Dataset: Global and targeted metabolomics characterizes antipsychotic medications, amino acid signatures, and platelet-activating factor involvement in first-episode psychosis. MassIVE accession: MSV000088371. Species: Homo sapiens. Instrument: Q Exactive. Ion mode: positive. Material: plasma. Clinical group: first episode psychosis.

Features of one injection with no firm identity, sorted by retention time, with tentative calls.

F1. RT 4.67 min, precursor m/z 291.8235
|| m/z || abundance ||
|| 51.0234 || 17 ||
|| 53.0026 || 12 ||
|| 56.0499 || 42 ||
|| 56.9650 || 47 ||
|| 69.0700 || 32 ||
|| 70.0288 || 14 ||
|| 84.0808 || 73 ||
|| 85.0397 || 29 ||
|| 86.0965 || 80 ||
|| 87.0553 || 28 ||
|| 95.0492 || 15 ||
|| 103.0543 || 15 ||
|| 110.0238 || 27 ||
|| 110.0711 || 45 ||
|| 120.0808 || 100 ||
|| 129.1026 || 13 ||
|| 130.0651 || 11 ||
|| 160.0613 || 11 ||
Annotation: Fragments with one fitting formula: 86.0965 C5H12N+, 85.0397 C3H5N2O+, 84.0808 C5H10N+, 69.0700 C5H9+, 56.0499 C3H6N+. Often a marker: 86.0965 (leucine or isoleucine immonium), 84.0808 (lysine or pipecolate immonium); isomers are possible.

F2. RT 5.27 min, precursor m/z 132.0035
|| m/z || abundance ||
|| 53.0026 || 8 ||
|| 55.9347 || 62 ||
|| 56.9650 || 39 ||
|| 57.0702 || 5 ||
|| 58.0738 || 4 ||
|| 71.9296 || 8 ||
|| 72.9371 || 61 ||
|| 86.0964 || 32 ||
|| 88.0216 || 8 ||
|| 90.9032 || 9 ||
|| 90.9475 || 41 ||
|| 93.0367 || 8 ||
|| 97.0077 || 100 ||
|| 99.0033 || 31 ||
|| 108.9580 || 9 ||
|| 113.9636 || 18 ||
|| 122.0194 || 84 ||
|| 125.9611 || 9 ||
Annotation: Not annotated.

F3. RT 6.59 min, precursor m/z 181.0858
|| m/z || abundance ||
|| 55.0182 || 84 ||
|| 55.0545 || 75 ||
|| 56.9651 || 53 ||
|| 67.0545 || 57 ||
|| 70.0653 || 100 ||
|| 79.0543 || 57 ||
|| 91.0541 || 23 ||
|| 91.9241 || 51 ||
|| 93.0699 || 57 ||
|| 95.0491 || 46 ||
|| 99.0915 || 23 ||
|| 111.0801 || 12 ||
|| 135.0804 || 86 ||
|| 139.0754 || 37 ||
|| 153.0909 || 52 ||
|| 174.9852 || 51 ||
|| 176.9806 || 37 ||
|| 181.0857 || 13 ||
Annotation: Losses from the precursor: CO to 153.0909, C2H2O to 139.0754, CH2O2 to 135.0804. Fragments with one fitting formula: 135.0804 C9H11O+, 79.0543 C6H7+, 70.0653 C4H8N+, 55.0545 C4H7+, 55.0182 C3H3O+. Often a marker: 70.0653 (proline immonium); isomers are possible.

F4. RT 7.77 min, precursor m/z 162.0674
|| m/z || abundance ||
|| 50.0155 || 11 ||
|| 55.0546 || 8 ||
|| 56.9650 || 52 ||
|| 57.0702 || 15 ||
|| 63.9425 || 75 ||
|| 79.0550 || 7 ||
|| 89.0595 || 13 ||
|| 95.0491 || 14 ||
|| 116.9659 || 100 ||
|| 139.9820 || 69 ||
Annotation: Fragments with one fitting formula: 95.0491 C6H7O+, 57.0702 C4H9+, 55.0546 C4H7+.

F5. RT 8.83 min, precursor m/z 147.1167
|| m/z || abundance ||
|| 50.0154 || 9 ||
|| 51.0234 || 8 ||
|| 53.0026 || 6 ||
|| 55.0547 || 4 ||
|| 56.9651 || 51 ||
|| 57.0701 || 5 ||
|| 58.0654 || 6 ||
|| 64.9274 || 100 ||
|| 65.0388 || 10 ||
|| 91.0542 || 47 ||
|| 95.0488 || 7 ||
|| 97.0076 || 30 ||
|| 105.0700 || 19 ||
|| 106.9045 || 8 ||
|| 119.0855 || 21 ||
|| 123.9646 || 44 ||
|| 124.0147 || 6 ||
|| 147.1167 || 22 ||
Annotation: Losses from the precursor: C2H4 to 119.0855, C3H6 to 105.0700, C4H8 to 91.0542. Best ion formula, uncertain: C11H15+. The call may need more than this one scan. Much of the strong signal is not assigned to this ion.

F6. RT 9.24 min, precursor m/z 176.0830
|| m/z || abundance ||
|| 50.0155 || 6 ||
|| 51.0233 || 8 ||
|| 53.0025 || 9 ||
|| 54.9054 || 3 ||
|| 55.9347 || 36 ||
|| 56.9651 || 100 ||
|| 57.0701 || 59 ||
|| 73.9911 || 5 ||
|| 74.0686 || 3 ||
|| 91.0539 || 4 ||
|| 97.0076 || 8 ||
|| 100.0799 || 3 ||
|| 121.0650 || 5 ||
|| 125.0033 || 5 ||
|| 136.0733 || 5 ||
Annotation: Fragments with one fitting formula: 57.0701 C4H9+, 51.0233 C4H3+.

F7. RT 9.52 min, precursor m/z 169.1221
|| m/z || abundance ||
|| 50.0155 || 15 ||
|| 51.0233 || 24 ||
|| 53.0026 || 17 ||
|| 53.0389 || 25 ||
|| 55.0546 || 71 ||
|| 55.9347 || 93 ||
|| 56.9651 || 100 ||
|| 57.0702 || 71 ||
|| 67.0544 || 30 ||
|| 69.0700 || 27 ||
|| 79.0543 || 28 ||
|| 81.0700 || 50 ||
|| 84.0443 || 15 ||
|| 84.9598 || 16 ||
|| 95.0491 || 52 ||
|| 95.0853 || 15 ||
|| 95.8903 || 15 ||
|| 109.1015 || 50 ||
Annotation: Losses from the precursor: C2H4O2 to 109.1015. Peaks explained: 109.1015 C8H13+, 95.0491 C6H7O+, 81.0700 C6H9+, 67.0544 C5H7+, 57.0702 C4H9+, 55.0546 C4H7+. Composition C10H17O2+; not identified further.

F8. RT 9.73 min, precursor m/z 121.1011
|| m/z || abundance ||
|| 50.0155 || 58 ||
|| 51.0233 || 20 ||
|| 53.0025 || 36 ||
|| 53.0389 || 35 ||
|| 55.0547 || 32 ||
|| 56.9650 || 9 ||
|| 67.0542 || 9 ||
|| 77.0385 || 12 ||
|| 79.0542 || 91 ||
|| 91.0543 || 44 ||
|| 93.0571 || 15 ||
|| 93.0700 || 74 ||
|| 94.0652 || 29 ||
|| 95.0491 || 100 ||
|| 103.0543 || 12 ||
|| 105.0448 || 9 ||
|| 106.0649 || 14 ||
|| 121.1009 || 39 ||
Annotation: Losses from the precursor: C2H4 to 93.0700, C3H6 to 79.0542, C5H8 to 53.0389. Main product ions: 93.0700 C7H9+, 79.0542 C6H7+. Composition C9H13+; not identified further.
Ranked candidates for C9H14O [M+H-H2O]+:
  5-prop-1-en-2-ylcyclohex-2-en-1-ol, C=C(C)C1CC=CC(O)C1: 0.08
  cyclonona-2,6-dien-1-ol, OC1C=CCCC=CCC1: 0.05
  2,6-dimethylhept-5-en-3-yn-2-ol, CC(C)=CC#CC(C)(C)O: 0.05
  2-methylocta-3,5,7-trien-2-ol, C=CC=CC=CC(C)(C)O: 0.05
  nona-3,5,7-trien-2-ol, CC=CC=CC=CC(C)O: 0.05
  not listed: 0.72

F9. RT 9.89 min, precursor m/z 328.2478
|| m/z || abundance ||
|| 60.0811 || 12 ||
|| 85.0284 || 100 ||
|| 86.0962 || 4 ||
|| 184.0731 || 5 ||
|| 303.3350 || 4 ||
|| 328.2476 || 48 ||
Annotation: Peaks explained: 85.0284 C4H5O2+, 60.0811 C3H10N+. Best ion formula, uncertain: C18H34NO4+.

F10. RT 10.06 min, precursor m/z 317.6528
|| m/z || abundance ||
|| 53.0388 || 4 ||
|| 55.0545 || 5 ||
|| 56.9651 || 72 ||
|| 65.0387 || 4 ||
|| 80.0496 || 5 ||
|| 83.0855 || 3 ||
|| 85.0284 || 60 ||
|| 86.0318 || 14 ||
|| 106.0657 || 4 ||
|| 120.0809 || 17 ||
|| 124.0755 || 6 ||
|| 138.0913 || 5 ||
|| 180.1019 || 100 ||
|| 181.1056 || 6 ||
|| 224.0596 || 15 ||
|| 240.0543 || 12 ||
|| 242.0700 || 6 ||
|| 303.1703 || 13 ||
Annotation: Fragments with one fitting formula: 85.0284 C4H5O2+, 55.0545 C4H7+.

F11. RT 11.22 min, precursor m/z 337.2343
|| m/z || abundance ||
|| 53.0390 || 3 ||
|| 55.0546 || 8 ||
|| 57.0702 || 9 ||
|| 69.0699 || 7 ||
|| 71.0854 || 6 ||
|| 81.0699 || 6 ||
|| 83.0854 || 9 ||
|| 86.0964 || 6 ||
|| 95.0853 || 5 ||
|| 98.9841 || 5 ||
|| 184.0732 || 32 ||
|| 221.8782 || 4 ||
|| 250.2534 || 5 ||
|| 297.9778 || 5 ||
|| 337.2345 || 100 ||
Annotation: Fragments with one fitting formula: 86.0964 C5H12N+, 83.0854 C6H11+, 69.0699 C5H9+, 57.0702 C4H9+, 55.0546 C4H7+.

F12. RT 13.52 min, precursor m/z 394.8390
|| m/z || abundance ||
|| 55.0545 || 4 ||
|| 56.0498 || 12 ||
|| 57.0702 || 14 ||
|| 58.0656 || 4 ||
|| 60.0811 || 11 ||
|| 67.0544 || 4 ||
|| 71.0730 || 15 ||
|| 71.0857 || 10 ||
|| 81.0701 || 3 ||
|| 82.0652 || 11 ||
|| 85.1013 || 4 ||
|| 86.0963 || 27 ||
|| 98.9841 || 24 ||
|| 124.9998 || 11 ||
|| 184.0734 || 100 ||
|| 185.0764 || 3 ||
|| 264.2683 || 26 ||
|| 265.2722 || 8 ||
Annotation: Fragments with one fitting formula: 86.0963 C5H12N+, 82.0652 C5H8N+, 60.0811 C3H10N+, 57.0702 C4H9+, 56.0498 C3H6N+.

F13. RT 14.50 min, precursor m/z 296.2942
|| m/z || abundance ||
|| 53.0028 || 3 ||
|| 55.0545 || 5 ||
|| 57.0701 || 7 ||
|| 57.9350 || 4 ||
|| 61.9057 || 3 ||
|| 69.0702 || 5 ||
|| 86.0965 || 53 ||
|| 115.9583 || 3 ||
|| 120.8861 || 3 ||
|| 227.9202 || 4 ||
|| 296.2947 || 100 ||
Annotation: Peaks explained: 86.0965 C5H12N+, 69.0702 C5H9+, 57.0701 C4H9+. Ion C19H38NO+, likely [M+H]+ of C19H37NO; structure open.
Ranked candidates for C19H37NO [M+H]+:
  1-piperidin-1-yltetradecan-1-one, CCCCCCCCCCCCCC(=O)N1CCCCC1: 0.10
  not listed: 0.90

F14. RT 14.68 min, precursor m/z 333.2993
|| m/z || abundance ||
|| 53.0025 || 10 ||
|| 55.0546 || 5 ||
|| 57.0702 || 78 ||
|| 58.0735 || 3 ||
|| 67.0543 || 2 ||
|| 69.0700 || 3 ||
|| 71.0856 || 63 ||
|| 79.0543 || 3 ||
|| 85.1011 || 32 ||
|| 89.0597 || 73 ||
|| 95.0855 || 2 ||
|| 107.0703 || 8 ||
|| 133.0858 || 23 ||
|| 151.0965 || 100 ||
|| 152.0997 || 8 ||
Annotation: Main product ions: 151.0965 C6H15O4+, 57.0702 C4H9+. [M+H]+ of C19H40O4; a weak lead is 2-[2-(2-tridecoxyethoxy)ethoxy]ethanol, CCCCCCCCCCCCCOCCOCCOCCO or something close to it. Class: Organooxygen compounds.
Ranked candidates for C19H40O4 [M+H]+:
  2-[2-(2-tridecoxyethoxy)ethoxy]ethanol, CCCCCCCCCCCCCOCCOCCOCCO: 0.64
  2-[2-[2-(11-methyldodecoxy)ethoxy]ethoxy]ethanol, CC(C)CCCCCCCCCCOCCOCCOCCO: 0.04
  not listed: 0.32

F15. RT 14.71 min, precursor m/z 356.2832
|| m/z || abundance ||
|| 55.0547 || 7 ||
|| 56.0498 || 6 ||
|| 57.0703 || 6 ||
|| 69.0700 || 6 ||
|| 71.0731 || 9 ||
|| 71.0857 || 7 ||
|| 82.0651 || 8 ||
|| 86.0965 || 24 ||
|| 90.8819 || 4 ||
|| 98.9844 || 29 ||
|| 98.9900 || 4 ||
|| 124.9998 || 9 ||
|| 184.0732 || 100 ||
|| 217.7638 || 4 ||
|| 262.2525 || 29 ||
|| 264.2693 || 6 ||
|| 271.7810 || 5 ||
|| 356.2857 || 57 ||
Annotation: Fragments with one fitting formula: 86.0965 C5H12N+, 82.0651 C5H8N+, 71.0857 C5H11+, 69.0700 C5H9+, 55.0547 C4H7+.
